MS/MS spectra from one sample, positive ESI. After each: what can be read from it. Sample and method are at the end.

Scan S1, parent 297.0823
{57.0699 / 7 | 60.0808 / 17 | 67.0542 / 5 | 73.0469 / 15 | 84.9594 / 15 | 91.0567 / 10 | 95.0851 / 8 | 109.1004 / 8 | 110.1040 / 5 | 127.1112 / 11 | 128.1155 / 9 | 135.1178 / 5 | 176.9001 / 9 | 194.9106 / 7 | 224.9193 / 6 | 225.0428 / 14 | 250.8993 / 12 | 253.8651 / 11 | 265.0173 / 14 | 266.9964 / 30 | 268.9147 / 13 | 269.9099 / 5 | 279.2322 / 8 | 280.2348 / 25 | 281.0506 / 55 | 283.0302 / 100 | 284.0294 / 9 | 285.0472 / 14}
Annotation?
Formula: undetermined. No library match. Observed at 859 s.

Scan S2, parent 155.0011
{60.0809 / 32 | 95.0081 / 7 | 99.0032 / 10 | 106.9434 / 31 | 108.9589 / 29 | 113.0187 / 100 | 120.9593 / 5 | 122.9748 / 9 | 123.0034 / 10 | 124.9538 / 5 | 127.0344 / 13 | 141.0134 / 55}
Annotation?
Mass differences fit C2H6O to 108.9589. Formula: undetermined. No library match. Observed at 863 s.

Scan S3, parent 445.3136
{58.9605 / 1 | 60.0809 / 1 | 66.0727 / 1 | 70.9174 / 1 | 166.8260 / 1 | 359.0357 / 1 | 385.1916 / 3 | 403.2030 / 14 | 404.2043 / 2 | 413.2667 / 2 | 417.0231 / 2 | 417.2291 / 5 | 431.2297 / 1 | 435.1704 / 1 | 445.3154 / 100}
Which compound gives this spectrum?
Ion formula C22H46NaO7+; adduct and structure open. Another ion of the same compound would help confirm this. Observed at 900 s.

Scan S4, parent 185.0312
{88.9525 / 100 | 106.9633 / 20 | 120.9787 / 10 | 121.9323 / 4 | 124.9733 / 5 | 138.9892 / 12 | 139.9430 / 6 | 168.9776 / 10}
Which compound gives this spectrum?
Likely inorganic or metal-containing ion. Confidence 0.80. Observed at 932 s.

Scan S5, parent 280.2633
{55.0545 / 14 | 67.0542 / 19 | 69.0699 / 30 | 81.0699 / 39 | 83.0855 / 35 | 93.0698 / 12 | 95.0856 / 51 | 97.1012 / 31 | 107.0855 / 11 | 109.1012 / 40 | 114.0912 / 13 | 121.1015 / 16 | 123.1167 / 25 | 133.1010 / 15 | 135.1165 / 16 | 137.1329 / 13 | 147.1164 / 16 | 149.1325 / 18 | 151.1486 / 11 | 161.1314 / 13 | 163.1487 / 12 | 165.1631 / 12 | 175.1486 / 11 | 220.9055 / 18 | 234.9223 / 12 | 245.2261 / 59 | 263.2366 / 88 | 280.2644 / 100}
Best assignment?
Tentatively the lipid FA 18:2 amide (C18H33NO, [M+H]+). Confidence 0.69. Observed at 943 s.
Peak formulas, by exact mass: 55.0545 C4H7+; 67.0542 C5H7+; 69.0699 C5H9+; 81.0699 C6H9+; 83.0855 C6H11+; 93.0698 C7H9+; 95.0856 C7H11+; 97.1012 C7H13+; 107.0855 C8H11+; 109.1012 C8H13+; 114.0912 C6H12NO+; 121.1015 C9H13+; 123.1167 C9H15+; 133.1010 C10H13+; 135.1165 C10H15+; 137.1329 C10H17+; 147.1164 C11H15+; 149.1325 C11H17+; 151.1486 C11H19+; 163.1487 C12H19+; 165.1631 C12H21+; 245.2261 C18H29+; 263.2366 C18H31O+; 280.2644 precursor

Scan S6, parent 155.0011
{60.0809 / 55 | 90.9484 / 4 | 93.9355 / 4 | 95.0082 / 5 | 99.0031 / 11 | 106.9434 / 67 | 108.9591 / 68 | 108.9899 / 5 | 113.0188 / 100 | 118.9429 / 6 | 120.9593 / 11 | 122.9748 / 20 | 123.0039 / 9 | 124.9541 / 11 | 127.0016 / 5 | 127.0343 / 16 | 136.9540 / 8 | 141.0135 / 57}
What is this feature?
Mass differences fit CH4O to 122.9748, C2H6O to 108.9591. Formula: undetermined. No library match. Observed at 945 s.

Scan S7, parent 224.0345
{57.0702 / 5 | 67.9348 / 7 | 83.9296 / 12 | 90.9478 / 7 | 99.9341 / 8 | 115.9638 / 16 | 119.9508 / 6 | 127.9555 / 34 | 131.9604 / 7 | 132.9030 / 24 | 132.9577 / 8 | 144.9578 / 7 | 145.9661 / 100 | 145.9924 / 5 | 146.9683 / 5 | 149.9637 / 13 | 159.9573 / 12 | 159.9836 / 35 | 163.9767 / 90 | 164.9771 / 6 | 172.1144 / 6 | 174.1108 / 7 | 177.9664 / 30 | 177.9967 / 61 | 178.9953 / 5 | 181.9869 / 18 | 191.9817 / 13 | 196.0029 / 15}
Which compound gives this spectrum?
Likely inorganic or metal-containing ion. Confidence 0.80. Observed at 949 s.

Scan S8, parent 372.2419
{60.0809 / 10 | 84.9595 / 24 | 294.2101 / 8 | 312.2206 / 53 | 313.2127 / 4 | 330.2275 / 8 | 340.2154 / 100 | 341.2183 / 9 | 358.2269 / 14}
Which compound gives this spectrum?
Mass differences fit CH4O to 340.2154, C2H4O2 to 312.2206. Formula: undetermined. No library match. Observed at 958 s.

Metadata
Species: Mus musculus
Mass spectrometer: Q Exactive HF
Sample: material: pancreatic islets
Title: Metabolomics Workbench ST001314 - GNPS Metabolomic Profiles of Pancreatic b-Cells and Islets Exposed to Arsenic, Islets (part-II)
